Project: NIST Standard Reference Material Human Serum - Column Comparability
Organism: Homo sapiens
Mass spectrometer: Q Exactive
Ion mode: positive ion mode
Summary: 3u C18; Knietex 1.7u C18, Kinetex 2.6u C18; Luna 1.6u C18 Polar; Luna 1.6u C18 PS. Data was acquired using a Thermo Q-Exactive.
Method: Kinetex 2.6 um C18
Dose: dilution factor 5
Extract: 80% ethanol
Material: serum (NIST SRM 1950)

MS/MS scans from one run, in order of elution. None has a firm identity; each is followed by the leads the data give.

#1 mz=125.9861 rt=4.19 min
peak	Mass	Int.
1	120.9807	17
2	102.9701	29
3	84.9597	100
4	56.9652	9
Likely calcium adduct ion: CaC3H4NO2+.

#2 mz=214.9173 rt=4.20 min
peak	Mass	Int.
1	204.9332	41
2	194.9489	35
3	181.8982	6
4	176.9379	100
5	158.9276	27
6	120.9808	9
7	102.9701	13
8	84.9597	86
Likely inorganic or metal-containing ion.

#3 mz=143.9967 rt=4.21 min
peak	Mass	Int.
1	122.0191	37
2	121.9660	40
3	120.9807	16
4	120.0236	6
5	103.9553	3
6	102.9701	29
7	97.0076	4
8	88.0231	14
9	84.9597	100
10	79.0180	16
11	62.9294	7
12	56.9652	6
Likely inorganic or metal-containing ion.

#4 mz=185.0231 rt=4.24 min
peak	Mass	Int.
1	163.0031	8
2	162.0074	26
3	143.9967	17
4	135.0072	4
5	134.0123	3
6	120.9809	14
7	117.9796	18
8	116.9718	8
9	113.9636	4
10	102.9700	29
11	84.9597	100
Likely inorganic or metal-containing ion.

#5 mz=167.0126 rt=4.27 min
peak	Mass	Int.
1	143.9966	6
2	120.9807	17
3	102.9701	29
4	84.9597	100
Likely inorganic or metal-containing ion.

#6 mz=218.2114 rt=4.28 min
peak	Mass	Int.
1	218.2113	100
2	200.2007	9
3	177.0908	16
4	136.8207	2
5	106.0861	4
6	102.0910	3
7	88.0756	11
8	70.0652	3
Ion formula C12H28NO2+; adduct and structure open.
Peaks: m/z 200.2007 C12H26NO+ (H2O lost); m/z 218.2113 C12H28NO2+ precursor

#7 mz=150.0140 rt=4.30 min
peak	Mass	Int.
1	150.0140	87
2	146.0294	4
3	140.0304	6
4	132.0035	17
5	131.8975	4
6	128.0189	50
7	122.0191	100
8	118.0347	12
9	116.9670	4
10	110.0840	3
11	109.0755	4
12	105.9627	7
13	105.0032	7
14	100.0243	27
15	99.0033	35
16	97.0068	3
Precursor loses H2O to 132.0035, CO to 122.0191.

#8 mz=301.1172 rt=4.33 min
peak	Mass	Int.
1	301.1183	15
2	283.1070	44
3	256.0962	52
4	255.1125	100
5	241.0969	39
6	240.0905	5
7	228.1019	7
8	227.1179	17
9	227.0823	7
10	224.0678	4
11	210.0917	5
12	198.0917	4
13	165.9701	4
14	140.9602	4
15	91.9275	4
Ion C16H17N2O4+, likely [M+H]+ of C16H16N2O4; structure open.
Structure candidates for C16H16N2O4 [M+H]+, most likely first: C=CC1=C(C)C(=CC2=C(C)C(=CCC(=O)O)C(=O)N2)NC1=O (in silico) (5%); C=CC1=C(C)C(=O)NC1=CC1=C(C)C(=CCC(=O)O)C(=O)N1 (in silico) (5%); other (90%)
Peaks: m/z 198.0917 C13H12NO+; m/z 210.0917 C14H12NO+ (C2H5NO3 lost); m/z 227.0823 C13H11N2O2+ (C3H6O2 lost); m/z 227.1179 C14H15N2O+ (C2H2O3 lost); m/z 228.1019 C14H14NO2+ (C2H3NO2 lost); m/z 241.0969 C14H13N2O2+ (C2H4O2 lost); m/z 255.1125 C15H15N2O2+ (CH2O2 lost); m/z 256.0962 C15H14NO3+ (CH3NO lost); m/z 283.1070 C16H15N2O3+ (H2O lost); m/z 301.1183 C16H17N2O4+ precursor

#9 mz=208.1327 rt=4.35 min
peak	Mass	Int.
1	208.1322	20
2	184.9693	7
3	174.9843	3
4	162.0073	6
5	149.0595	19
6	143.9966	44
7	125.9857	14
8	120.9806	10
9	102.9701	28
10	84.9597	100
Ion formula probably C12H18NO2+. Some main peaks are unassigned, so the spectrum may be mixed.

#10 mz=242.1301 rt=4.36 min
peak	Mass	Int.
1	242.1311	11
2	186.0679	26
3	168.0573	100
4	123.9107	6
Tentatively threo-Dihydrobupropion, CC(NC(C)(C)C)C(O)c1cccc(Cl)c1 (C13H20ClNO, [M+H]+).
Structure candidates for C13H20ClNO [M+H]+, most likely first: threo-Dihydrobupropion, CC(NC(C)(C)C)C(O)c1cccc(Cl)c1 (66%); 2-(tert-butylamino)-1-(4-chlorophenyl)propan-1-ol, CC(NC(C)(C)C)C(O)c1ccc(Cl)cc1 (3%); CC(NC(C)(C)C)C(O)c1ccccc1Cl (in silico) (3%); other (28%)
Peaks: m/z 168.0573 C9H11ClN+ (C4H10O lost); m/z 186.0679 C9H13ClNO+ (C4H8 lost); m/z 242.1311 C13H21ClNO+ precursor

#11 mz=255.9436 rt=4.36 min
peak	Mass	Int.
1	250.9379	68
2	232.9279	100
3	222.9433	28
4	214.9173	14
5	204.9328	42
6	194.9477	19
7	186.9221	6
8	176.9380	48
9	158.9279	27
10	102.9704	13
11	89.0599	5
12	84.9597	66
Likely inorganic or metal-containing ion.

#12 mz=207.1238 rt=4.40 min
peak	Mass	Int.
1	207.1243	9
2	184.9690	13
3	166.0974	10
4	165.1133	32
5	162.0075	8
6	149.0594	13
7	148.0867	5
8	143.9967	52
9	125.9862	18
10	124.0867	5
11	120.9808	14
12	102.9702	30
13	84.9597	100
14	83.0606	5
Ion formula probably C10H15N4O+. This spectrum alone may not be enough to confirm it. Some main peaks are unassigned, so the spectrum may be mixed.

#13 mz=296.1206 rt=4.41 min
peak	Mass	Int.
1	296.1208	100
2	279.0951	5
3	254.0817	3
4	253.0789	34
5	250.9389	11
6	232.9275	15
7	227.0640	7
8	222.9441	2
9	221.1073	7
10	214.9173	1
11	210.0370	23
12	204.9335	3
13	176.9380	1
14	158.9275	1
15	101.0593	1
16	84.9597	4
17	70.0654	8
[M+H]+ of C17H17N3S, probably c1ccc2c(c1)N=C(N1CCNCC1)c1ccccc1S2. A better scan would help confirm this.
Structure candidates for C17H17N3S [M+H]+, most likely first: c1ccc2c(c1)N=C(N1CCNCC1)c1ccccc1S2 (83%); other (17%)
Peaks: m/z 70.0654 C4H8N+; m/z 210.0370 C13H8NS+ (piece *C1=Nc2ccccc2Sc2ccccc21); m/z 221.1073 C15H13N2+ (C2H5NS lost); m/z 227.0640 C13H11N2S+ (C4H7N lost); m/z 253.0789 C15H13N2S+ (C2H5N lost); m/z 279.0951 C17H15N2S+ (NH3 lost); m/z 296.1208 C17H18N3S+ precursor

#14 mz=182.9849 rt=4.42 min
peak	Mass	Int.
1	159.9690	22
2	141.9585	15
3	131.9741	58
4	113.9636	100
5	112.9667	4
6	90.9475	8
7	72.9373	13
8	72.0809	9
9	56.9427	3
Likely inorganic or metal-containing ion.

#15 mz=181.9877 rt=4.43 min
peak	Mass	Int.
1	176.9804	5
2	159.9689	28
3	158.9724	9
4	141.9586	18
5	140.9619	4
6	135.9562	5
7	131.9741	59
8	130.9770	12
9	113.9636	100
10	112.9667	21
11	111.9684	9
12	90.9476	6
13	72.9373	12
Likely inorganic or metal-containing ion.

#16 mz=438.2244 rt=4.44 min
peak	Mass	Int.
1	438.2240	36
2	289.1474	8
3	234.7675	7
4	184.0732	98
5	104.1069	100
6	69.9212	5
Ion C19H37NO8P+, likely [M+H]+ of C19H36NO8P; structure open. A better scan would help confirm this.
Peaks: m/z 104.1069 C5H14NO+; m/z 184.0732 C5H15NO4P+; m/z 438.2240 C19H37NO8P+ precursor

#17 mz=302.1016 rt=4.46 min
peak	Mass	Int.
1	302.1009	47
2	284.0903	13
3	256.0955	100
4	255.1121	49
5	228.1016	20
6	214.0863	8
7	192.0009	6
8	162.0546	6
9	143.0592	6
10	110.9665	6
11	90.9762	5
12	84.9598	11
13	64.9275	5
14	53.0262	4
Ion formula C16H16NO5+; adduct and structure open. This ion alone may not settle the call.

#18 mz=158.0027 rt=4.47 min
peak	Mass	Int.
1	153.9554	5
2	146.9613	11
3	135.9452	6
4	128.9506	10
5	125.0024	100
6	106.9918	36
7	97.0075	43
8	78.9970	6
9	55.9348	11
Likely inorganic or metal-containing ion. A better scan would help confirm this.

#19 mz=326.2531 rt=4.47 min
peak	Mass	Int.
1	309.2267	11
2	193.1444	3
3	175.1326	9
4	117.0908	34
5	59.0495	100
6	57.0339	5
[M+NH4]+ of C15H32O6, probably PPG (5), CC(O)COC(C)COC(C)COC(C)COC(C)CO. Likely class: Organooxygen compounds.
Structure candidates for C15H32O6 [M+NH4]+, most likely first: PPG (5), CC(O)COC(C)COC(C)COC(C)COC(C)CO (71%); OCCCOCCCOCCCOCCCOCCCO (9%); CC(O)COCC(C)OC(C)COCC(C)OC(C)CO (3%); other (17%)
Peaks: m/z 57.0339 C3H5O+; m/z 59.0495 C3H7O+; m/z 117.0908 C6H13O2+; m/z 175.1326 C9H19O3+; m/z 309.2267 C15H33O6+ (NH3 lost)
